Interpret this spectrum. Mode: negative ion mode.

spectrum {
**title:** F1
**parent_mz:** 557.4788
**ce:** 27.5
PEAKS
227.202;100.0 C14H27O2-
}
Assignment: Ion formula probably C33H65O6-.

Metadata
Organism listed for the study: Prunus persica
Instrument: Q Exactive
Data set: Reference metabolome of Prunus persica, several tissues, redundant spectra removed
